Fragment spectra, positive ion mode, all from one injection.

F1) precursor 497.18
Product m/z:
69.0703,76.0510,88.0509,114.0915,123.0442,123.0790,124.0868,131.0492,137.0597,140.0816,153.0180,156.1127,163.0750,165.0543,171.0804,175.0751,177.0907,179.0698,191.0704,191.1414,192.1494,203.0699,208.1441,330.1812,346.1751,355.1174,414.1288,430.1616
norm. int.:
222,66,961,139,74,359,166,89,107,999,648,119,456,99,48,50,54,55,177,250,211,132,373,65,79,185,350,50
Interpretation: Low-mass fragments fit 140.0816 C6H10N3O+, 124.0868 C6H10N3+, 123.0442 C7H7O2+, 114.0915 C6H12NO+, 69.0703 C5H9+. RT 181 s.

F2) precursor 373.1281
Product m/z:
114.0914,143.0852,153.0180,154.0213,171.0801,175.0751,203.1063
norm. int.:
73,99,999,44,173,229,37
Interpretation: Low-mass fragments fit 143.0852 C11H11+, 114.0914 C6H12NO+. RT 181 s.

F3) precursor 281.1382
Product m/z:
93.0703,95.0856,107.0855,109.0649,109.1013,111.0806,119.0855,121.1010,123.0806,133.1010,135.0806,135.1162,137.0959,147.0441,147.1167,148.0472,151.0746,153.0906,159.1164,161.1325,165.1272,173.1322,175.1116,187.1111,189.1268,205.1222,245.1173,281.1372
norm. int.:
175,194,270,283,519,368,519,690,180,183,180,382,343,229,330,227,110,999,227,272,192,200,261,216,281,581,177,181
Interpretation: Low-mass fragments fit 173.1322 C13H17+, 161.1325 C12H17+, 147.1167 C11H15+, 135.0806 C9H11O+, 123.0806 C8H11O+, 119.0855 C9H11+, 111.0806 C7H11O+, 109.1013 C8H13+, 109.0649 C7H9O+, 107.0855 C8H11+, 95.0856 C7H11+, 93.0703 C7H9+. RT 183 s.

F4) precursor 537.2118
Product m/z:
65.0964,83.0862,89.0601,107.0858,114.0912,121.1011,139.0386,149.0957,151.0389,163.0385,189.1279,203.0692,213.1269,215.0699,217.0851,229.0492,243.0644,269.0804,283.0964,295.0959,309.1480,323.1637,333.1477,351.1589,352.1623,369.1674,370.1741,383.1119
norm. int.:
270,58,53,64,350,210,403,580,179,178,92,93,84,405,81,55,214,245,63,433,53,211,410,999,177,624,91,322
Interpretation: Low-mass fragments fit 114.0912 C6H12NO+, 107.0858 C8H11+, 89.0601 C4H9O2+, 83.0862 C6H11+. RT 185 s.

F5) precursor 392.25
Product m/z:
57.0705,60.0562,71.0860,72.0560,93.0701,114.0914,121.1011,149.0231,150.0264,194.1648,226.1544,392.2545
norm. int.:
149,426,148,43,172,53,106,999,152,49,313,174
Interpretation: Low-mass fragments fit 114.0914 C6H12NO+, 93.0701 C7H9+, 71.0860 C5H11+, 57.0705 C4H9+. RT 187 s.

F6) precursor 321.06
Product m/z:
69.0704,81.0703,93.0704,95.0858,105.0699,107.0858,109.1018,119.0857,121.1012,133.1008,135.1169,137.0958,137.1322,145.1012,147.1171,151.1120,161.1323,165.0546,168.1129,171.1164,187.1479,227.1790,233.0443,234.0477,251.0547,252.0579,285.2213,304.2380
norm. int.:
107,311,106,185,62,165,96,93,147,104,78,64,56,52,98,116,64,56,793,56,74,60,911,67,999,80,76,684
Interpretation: Low-mass fragments fit 168.1129 C8H14N3O+, 119.0857 C9H11+, 109.1018 C8H13+, 107.0858 C8H11+, 105.0699 C8H9+, 95.0858 C7H11+, 93.0704 C7H9+, 81.0703 C6H9+, 69.0704 C5H9+. RT 189 s.

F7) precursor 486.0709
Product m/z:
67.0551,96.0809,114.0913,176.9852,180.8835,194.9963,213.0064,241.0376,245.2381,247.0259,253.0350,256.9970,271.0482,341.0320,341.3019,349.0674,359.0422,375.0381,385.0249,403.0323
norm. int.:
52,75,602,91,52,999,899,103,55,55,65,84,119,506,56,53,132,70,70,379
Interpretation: Low-mass fragments fit 114.0913 C6H12NO+, 96.0809 C6H10N+. RT 191 s.

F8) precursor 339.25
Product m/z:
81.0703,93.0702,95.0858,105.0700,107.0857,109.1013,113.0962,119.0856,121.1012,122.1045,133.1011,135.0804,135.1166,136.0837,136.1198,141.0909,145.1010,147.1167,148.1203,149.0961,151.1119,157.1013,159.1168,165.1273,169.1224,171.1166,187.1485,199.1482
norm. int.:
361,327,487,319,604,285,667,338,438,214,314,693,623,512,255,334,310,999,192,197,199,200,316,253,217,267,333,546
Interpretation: Low-mass fragments fit 135.0804 C9H11O+, 119.0856 C9H11+, 113.0962 C7H13O+, 109.1013 C8H13+, 107.0857 C8H11+, 105.0700 C8H9+, 95.0858 C7H11+, 93.0702 C7H9+, 81.0703 C6H9+. RT 195 s.

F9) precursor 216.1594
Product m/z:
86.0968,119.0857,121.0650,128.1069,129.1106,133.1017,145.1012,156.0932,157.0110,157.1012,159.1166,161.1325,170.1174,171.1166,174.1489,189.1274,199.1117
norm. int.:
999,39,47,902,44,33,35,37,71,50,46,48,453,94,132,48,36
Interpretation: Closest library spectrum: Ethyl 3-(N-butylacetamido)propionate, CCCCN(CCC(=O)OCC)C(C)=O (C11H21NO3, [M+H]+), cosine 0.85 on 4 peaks; too weak to name it. Low-mass fragments fit 174.1489 C9H20NO2+, 128.1069 C7H14NO+, 86.0968 C5H12N+. Often a marker: 86.0968 (leucine or isoleucine immonium); isomers are possible. RT 199 s.

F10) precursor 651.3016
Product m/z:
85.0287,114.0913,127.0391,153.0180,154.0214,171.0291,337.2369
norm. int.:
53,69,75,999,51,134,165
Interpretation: Low-mass fragments fit 127.0391 C6H7O3+, 114.0913 C6H12NO+, 85.0287 C4H5O2+. RT 202 s.

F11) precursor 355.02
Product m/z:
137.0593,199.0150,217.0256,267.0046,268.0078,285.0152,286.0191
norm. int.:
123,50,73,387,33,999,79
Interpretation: No confident match or formula. RT 205 s.

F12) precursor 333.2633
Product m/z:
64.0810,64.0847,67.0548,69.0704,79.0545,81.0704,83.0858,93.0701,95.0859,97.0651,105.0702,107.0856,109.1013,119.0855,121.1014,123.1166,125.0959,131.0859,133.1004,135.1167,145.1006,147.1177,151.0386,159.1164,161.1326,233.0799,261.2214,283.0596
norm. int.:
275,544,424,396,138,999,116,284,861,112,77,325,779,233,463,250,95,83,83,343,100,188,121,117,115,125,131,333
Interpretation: Low-mass fragments fit 147.1177 C11H15+, 131.0859 C10H11+, 119.0855 C9H11+, 109.1013 C8H13+, 107.0856 C8H11+, 105.0702 C8H9+, 97.0651 C6H9O+, 95.0859 C7H11+, 93.0701 C7H9+, 83.0858 C6H11+, 81.0704 C6H9+, 79.0545 C6H7+, 69.0704 C5H9+, 67.0548 C5H7+. RT 209 s.

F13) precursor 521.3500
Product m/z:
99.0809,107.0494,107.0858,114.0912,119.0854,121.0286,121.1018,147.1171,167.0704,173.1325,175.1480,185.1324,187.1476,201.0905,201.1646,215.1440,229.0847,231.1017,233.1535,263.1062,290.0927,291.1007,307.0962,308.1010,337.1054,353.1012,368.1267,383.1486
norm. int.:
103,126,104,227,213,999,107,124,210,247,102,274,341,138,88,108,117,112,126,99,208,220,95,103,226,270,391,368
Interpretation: Low-mass fragments fit 173.1325 C13H17+, 147.1171 C11H15+, 119.0854 C9H11+, 107.0858 C8H11+, 107.0494 C7H7O+, 99.0809 C6H11O+. RT 213 s.

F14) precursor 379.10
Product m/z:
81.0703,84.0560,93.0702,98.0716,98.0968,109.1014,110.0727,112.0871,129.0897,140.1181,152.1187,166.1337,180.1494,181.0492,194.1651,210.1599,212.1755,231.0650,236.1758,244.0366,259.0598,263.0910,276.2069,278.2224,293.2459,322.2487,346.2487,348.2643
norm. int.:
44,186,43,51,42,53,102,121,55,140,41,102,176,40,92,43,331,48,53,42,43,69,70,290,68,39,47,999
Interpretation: Low-mass fragments fit 166.1337 C9H16N3+, 140.1181 C7H14N3+, 112.0871 C5H10N3+, 109.1014 C8H13+, 98.0716 C4H8N3+, 84.0560 C3H6N3+. RT 215 s.

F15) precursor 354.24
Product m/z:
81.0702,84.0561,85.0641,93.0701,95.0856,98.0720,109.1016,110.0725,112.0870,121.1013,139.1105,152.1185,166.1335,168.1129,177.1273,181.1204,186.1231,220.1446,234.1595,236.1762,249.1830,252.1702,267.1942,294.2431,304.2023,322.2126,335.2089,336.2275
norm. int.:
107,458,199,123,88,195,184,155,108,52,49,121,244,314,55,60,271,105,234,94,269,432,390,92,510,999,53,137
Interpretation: Low-mass fragments fit 168.1129 C8H14N3O+, 166.1335 C9H16N3+, 152.1185 C8H14N3+, 112.0870 C5H10N3+, 109.1016 C8H13+, 95.0856 C7H11+, 93.0701 C7H9+, 81.0702 C6H9+. RT 215 s.

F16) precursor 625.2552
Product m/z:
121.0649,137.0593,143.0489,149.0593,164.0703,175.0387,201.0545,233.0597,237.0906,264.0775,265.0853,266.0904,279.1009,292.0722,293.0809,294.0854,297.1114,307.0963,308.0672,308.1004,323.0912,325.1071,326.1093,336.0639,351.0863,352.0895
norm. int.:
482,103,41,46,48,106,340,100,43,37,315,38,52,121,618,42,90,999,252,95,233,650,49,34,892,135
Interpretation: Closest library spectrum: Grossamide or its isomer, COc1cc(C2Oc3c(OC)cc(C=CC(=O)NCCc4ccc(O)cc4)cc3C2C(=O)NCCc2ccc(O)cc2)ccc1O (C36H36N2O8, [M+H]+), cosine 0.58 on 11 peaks; too weak to name it. Low-mass fragments fit 121.0649 C8H9O+. RT 216 s.

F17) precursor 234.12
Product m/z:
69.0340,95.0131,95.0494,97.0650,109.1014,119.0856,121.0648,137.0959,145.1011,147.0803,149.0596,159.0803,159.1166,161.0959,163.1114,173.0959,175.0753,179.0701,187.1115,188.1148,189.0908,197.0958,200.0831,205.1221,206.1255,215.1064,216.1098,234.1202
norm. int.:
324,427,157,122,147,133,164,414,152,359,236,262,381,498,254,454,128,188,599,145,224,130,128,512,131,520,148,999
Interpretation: Likely fraxinellone, CC1=C2C(=O)OC(c3ccoc3)C2(C)CCC1 (C14H16O3, [M+H]+). What was isolated is the M+1 isotope of that ion. Estimated probability 0.73. RT 221 s.

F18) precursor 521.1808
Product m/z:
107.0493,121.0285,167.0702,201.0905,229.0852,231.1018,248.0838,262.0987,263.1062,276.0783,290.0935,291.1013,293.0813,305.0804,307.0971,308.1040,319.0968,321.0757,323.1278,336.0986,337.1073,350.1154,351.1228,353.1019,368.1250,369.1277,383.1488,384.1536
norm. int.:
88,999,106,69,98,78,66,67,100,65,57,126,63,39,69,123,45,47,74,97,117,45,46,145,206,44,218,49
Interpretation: Low-mass fragments fit 107.0493 C7H7O+. RT 222 s.

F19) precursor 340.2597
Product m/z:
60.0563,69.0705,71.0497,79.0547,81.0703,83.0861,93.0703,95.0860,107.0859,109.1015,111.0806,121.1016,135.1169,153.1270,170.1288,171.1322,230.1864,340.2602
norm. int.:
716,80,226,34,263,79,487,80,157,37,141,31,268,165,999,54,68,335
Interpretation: Low-mass fragments fit 170.1288 C8H16N3O+, 111.0806 C7H11O+, 107.0859 C8H11+, 95.0860 C7H11+, 93.0703 C7H9+, 83.0861 C6H11+, 81.0703 C6H9+, 71.0497 C4H7O+, 69.0705 C5H9+. RT 225 s.

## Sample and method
Sample origin: Euphorbiaceae
Mass spectrometer: Q-Exactive Plus
Study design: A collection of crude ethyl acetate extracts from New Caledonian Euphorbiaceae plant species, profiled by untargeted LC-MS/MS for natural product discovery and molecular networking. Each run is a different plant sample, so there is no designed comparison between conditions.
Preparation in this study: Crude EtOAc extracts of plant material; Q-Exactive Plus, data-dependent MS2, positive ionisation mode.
Setting: New Caledonia
Extract: ethyl acetate
Material: plant crude extract
Method: Q-Exactive Plus, ddMS2, positive mode
Study: New Caledonian Euphorbiaceae part1
MassIVE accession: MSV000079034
